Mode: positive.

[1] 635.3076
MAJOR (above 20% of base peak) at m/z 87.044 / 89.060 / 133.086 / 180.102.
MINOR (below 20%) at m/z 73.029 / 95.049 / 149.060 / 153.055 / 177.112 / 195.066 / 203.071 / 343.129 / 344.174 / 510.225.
Tentative composition C34H43N4O8+. Elutes at 3.4 min.
Peak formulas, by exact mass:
  m/z 73.029 C3H5O2+
  m/z 87.044 C4H7O2+
  m/z 95.049 C6H7O+
  m/z 149.060 C9H9O2+
  m/z 153.055 C8H9O3+
  m/z 180.102 C10H14NO2+
  m/z 195.066 C10H11O4+
  m/z 203.071 C12H11O3+
  m/z 343.129 C18H19N2O5+
  m/z 510.225 C27H32N3O7+

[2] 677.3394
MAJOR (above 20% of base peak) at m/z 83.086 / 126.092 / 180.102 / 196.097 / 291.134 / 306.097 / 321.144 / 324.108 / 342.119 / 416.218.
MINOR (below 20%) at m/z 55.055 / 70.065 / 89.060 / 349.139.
By mass alone: 126.092 C7H12NO+, 89.060 C4H9O2+, 83.086 C6H11+, 70.065 C4H8N+, 55.055 C4H7+. Tentative formulas, best first: C33H49N4O11+ (score 0.10, explains 100%). Elutes at 3.4 min.

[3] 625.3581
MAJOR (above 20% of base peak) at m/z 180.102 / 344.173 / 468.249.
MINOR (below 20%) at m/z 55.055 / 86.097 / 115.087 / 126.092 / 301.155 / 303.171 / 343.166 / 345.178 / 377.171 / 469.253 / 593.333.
Tentative composition C34H49N4O7+. Elutes at 3.4 min.
Peak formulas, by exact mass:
  m/z 55.055 C4H7+
  m/z 86.097 C5H12N+
  m/z 115.087 C5H11N2O+
  m/z 126.092 C7H12NO+
  m/z 180.102 C10H14NO2+
  m/z 301.155 C17H21N2O3+
  m/z 303.171 C17H23N2O3+
  m/z 343.166 C19H23N2O4+
  m/z 344.173 C19H24N2O4+•
  m/z 377.171 C19H25N2O6+
  m/z 468.249 C26H34N3O5+
  m/z 593.333 C33H45N4O6+ loss of CH4O

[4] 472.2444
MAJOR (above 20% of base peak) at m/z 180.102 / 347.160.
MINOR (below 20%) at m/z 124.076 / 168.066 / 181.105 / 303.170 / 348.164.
Tentative formulas, best first: C25H34N3O6+ (score 0.51, explains 88%). The first would be C25H33N3O6 as [M+H]+. Under C25H34N3O6+: main product ions: 347.160 C18H23N2O5+, 303.170 C17H23N2O3+, 180.102 C10H14NO2+, 168.066 C8H10NO3+, 124.076 C7H10NO+. Elutes at 3.4 min.

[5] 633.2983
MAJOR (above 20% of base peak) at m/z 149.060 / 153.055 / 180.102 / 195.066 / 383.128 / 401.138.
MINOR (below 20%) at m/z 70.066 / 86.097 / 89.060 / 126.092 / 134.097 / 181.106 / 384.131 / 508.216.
By mass alone: 153.055 C8H9O3+, 134.097 C9H12N+, 126.092 C7H12NO+, 89.060 C4H9O2+, 86.097 C5H12N+, 70.066 C4H8N+. Elutes at 3.4 min.

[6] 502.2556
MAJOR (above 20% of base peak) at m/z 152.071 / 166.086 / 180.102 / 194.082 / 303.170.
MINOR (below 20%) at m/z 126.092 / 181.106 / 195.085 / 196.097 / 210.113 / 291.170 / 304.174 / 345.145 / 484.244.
By mass alone: 152.071 C8H10NO2+, 126.092 C7H12NO+. Tentative formulas, best first: C26H36N3O7+ (score 0.48, explains 94%). Elutes at 3.4 min.

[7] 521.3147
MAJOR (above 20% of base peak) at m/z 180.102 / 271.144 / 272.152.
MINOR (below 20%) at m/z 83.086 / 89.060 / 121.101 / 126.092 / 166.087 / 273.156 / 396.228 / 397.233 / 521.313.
By mass alone: 126.092 C7H12NO+, 89.060 C4H9O2+. Elutes at 3.4 min.

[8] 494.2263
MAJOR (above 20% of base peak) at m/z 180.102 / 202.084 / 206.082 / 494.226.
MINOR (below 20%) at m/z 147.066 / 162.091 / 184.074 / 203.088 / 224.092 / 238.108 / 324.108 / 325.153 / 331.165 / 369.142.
By mass alone: 147.066 C6H11O4+. Tentative formulas, best first: C25H33N3NaO6+ (score 0.14, explains 93%). Elutes at 3.4 min.

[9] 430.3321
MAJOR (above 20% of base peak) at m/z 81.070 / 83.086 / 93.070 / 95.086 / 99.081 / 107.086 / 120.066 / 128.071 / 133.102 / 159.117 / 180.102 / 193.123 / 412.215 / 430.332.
Tentative composition C27H44NO3+. Elutes at 3.4 min.
Peak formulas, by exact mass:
  m/z 81.070 C6H9+
  m/z 83.086 C6H11+
  m/z 93.070 C7H9+
  m/z 95.086 C7H11+
  m/z 99.081 C6H11O+
  m/z 107.086 C8H11+
  m/z 120.066 C4H10NO3+
  m/z 128.071 C6H10NO2+
  m/z 133.102 C10H13+
  m/z 159.117 C12H15+
  m/z 180.102 C10H14NO2+
  m/z 193.123 C12H17O2+
  m/z 430.332 C27H44NO3+ precursor

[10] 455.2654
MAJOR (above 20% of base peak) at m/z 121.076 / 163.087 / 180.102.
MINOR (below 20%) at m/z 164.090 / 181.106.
Tentative formulas, best first: C25H35N4O4+ (score 0.63, explains 100%). The first would be C25H34N4O4 as [M+H]+. Under C25H35N4O4+: fragments: 180.102 C10H14NO2+, 163.087 C9H11N2O+, 121.076 C7H9N2+. Elutes at 3.5 min.

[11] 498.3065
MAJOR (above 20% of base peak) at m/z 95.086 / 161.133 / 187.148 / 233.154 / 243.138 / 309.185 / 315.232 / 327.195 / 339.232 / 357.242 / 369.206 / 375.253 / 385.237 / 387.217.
C26H44NO8+; most likely C26H40O8 as [M+NH4]+. No structure assigned. Elutes at 3.5 min.
Peak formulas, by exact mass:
  m/z 95.086 C7H11+
  m/z 161.133 C12H17+
  m/z 187.148 C14H19+
  m/z 233.154 C15H21O2+
  m/z 243.138 C16H19O2+
  m/z 315.232 C21H31O2+
  m/z 339.232 C23H31O2+
  m/z 357.242 C23H33O3+
  m/z 369.206 C23H29O4+
  m/z 375.253 C23H35O4+
  m/z 385.237 C24H33O4+
  m/z 387.217 C23H31O5+

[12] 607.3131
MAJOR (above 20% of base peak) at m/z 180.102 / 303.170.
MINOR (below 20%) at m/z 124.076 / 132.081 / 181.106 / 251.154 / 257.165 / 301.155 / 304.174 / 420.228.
C33H43N4O7+; most likely C33H42N4O7 as [M+H]+. No structure assigned. Class: Tetrapyrroles and derivatives. Elutes at 3.5 min.
Peak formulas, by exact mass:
  m/z 124.076 C7H10NO+
  m/z 132.081 C9H10N+
  m/z 180.102 C10H14NO2+
  m/z 251.154 C17H19N2+
  m/z 257.165 C16H21N2O+
  m/z 301.155 C17H21N2O3+
  m/z 303.170 C17H23N2O3+
  m/z 420.228 C25H30N3O3+

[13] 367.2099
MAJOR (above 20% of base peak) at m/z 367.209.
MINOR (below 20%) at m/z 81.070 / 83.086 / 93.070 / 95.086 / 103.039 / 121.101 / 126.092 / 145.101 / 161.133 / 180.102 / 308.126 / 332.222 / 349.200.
Tentative composition C18H32NaO6+. This scan alone may not settle the call. Elutes at 3.5 min.
Peak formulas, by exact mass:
  m/z 81.070 C6H9+
  m/z 83.086 C6H11+
  m/z 93.070 C7H9+
  m/z 95.086 C7H11+
  m/z 103.039 C4H7O3+
  m/z 121.101 C9H13+
  m/z 145.101 C11H13+
  m/z 161.133 C12H17+
  m/z 349.200 C18H30NaO5+ loss of H2O
  m/z 367.209 C18H32NaO6+ precursor

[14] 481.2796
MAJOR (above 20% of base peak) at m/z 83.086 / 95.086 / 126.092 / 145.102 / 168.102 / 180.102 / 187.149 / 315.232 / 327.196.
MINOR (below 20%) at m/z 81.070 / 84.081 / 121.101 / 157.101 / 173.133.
By mass alone: 173.133 C13H17+, 157.101 C12H13+, 145.102 C11H13+, 126.092 C7H12NO+, 121.101 C9H13+, 95.086 C7H11+, 84.081 C5H10N+, 83.086 C6H11+, 81.070 C6H9+. Elutes at 3.5 min.

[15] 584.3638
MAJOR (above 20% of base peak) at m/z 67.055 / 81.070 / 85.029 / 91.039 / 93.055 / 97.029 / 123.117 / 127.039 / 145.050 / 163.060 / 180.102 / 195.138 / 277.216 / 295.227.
Tentative composition C27H54NO12+. This scan alone may not settle the call. Elutes at 3.5 min.
Peak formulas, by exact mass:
  m/z 67.055 C5H7+
  m/z 81.070 C6H9+
  m/z 85.029 C4H5O2+
  m/z 91.039 C3H7O3+
  m/z 93.055 C3H9O3+
  m/z 97.029 C5H5O2+
  m/z 123.117 C9H15+
  m/z 127.039 C6H7O3+
  m/z 145.050 C6H9O4+
  m/z 163.060 C6H11O5+
  m/z 180.102 C10H14NO2+
  m/z 195.138 C12H19O2+
  m/z 277.216 C18H29O2+
  m/z 295.227 C18H31O3+

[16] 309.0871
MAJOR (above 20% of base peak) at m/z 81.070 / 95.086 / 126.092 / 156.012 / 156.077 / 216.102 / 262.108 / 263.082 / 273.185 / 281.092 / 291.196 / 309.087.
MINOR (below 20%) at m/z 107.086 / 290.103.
Tentative composition C17H13N2O4+. Elutes at 3.5 min.

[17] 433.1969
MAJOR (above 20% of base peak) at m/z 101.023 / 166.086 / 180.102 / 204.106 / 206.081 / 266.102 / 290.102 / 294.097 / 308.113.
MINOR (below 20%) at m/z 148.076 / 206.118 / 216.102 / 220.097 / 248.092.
Tentative composition C22H29N2O7+. Elutes at 3.5 min.
Peak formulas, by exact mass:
  m/z 101.023 C4H5O3+
  m/z 148.076 C9H10NO+
  m/z 166.086 C9H12NO2+
  m/z 180.102 C10H14NO2+
  m/z 206.081 C11H12NO3+
  m/z 206.118 C12H16NO2+
  m/z 216.102 C13H14NO2+
  m/z 220.097 C12H14NO3+
  m/z 248.092 C13H14NO4+
  m/z 266.102 C13H16NO5+
  m/z 290.102 C15H16NO5+
  m/z 294.097 C14H16NO6+
  m/z 308.113 C15H18NO6+

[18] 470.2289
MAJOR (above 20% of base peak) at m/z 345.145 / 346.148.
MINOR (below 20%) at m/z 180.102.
Tentative composition C25H32N3O6+. This ion alone may not settle the call. Elutes at 3.5 min.
Peak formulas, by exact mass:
  m/z 180.102 C10H14NO2+
  m/z 345.145 C18H21N2O5+

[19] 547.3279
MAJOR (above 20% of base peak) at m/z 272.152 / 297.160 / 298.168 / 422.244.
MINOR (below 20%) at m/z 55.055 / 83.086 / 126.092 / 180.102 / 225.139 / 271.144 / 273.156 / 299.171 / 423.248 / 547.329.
C32H43N4O4+; most likely C32H42N4O4 as [M+H]+. No structure assigned. This scan alone may not settle the call. Elutes at 3.5 min.
Peak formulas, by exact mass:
  m/z 55.055 C4H7+
  m/z 83.086 C6H11+
  m/z 126.092 C7H12NO+
  m/z 180.102 C10H14NO2+
  m/z 225.139 C15H17N2+
  m/z 271.144 C16H19N2O2+
  m/z 272.152 C16H20N2O2+•
  m/z 297.160 C18H21N2O2+
  m/z 298.168 C18H22N2O2+•
  m/z 422.244 C25H32N3O3+
  m/z 547.329 C32H43N4O4+ precursor

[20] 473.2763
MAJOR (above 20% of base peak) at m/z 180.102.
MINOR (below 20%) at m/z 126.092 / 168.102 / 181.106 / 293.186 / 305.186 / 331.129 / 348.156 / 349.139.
Tentative composition C25H37N4O5+. Elutes at 3.5 min.
Peak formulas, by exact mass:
  m/z 126.092 C7H12NO+
  m/z 168.102 C9H14NO2+
  m/z 180.102 C10H14NO2+
  m/z 293.186 C16H25N2O3+
  m/z 305.186 C17H25N2O3+
  m/z 331.129 C17H19N2O5+
  m/z 348.156 C17H22N3O5+

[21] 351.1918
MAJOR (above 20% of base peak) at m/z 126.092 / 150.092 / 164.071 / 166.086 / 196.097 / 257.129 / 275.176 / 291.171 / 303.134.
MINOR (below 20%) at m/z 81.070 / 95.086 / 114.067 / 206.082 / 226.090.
Tentative composition C18H27N2O5+. Elutes at 3.6 min.
Peak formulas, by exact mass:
  m/z 81.070 C6H9+
  m/z 95.086 C7H11+
  m/z 126.092 C7H12NO+
  m/z 150.092 C9H12NO+
  m/z 164.071 C9H10NO2+
  m/z 166.086 C9H12NO2+
  m/z 196.097 C10H14NO3+
  m/z 206.082 C11H12NO3+
  m/z 257.129 C15H17N2O2+ loss of C3H10O3
  m/z 275.176 C16H23N2O2+ loss of C2H4O3
  m/z 291.171 C16H23N2O3+ loss of C2H4O2
  m/z 303.134 C16H19N2O4+ loss of C2H8O

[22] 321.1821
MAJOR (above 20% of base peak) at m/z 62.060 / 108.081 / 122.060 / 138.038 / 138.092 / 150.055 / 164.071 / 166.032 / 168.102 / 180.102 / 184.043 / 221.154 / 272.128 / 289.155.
By mass alone: 138.092 C8H12NO+, 122.060 C7H8NO+, 108.081 C7H10N+, 62.060 C2H8NO+. Elutes at 3.6 min.

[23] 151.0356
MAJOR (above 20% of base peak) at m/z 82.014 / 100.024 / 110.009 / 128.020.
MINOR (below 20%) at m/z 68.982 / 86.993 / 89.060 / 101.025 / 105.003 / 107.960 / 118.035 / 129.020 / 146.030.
Reads as magnesium adduct ion (MgC5H7N2O2+). Elutes at 3.6 min.

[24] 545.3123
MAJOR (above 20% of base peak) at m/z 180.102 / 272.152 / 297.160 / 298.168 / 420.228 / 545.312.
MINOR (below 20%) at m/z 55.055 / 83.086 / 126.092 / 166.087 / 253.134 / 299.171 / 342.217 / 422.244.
By mass alone: 166.087 C9H12NO2+, 126.092 C7H12NO+, 83.086 C6H11+, 55.055 C4H7+. Tentative formulas, best first: C32H41N4O4+ (score 0.18, explains 93%). Elutes at 3.6 min.

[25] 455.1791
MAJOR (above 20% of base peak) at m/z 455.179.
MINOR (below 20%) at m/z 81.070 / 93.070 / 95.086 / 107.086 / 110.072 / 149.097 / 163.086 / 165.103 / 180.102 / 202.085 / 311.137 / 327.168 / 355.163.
C22H28N2NaO7+; most likely C22H28N2O7 as [M+Na]+. No structure assigned. Elutes at 3.6 min.
Peak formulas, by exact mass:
  m/z 81.070 C6H9+
  m/z 93.070 C7H9+
  m/z 95.086 C7H11+
  m/z 107.086 C8H11+
  m/z 149.097 C10H13O+
  m/z 163.086 C9H11N2O+
  m/z 165.103 C9H13N2O+
  m/z 180.102 C10H14NO2+
  m/z 202.085 C10H13NNaO2+
  m/z 311.137 C16H20N2NaO3+
  m/z 327.168 C17H24N2NaO3+
  m/z 355.163 C18H24N2NaO4+
  m/z 455.179 C22H28N2NaO7+ precursor

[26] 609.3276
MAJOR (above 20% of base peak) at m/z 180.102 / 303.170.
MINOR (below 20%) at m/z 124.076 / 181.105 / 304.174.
Tentative composition C33H45N4O7+. Class: Tetrapyrroles and derivatives. Elutes at 3.7 min.
Peak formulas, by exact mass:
  m/z 124.076 C7H10NO+
  m/z 180.102 C10H14NO2+
  m/z 303.170 C17H23N2O3+

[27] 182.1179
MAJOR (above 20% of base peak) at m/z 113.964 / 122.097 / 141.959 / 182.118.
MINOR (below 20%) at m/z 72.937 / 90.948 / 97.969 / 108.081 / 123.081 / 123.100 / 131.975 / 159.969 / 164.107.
C10H16NO2+; most likely C10H15NO2 as [M+H]+. No structure assigned. Elutes at 3.7 min.

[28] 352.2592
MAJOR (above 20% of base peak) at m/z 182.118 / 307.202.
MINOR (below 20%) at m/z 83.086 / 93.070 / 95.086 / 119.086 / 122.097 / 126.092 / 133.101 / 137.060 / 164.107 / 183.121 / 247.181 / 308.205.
Tentative composition C19H34N3O3+. Elutes at 3.7 min.
Peak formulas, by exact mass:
  m/z 83.086 C6H11+
  m/z 93.070 C7H9+
  m/z 95.086 C7H11+
  m/z 119.086 C9H11+
  m/z 122.097 C8H12N+
  m/z 126.092 C7H12NO+
  m/z 133.101 C10H13+
  m/z 137.060 C8H9O2+
  m/z 164.107 C10H14NO+
  m/z 182.118 C10H16NO2+
  m/z 247.181 C15H23N2O+
  m/z 307.202 C17H27N2O3+ loss of C2H7N

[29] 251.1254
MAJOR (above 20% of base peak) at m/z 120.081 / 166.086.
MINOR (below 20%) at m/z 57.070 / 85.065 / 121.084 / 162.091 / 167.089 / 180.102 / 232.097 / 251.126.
By mass alone: 120.081 C8H10N+, 85.065 C5H9O+, 57.070 C4H9+. Elutes at 3.7 min.

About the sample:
Source: Homo sapiens
MS platform: Q Exactive
Preparation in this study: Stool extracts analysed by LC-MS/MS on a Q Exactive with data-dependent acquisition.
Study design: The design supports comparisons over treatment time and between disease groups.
Clinical group: ulcerative colitis
Time: week 14
Material: feces
Dataset: Untargeted Metabolomics Samples UCSD
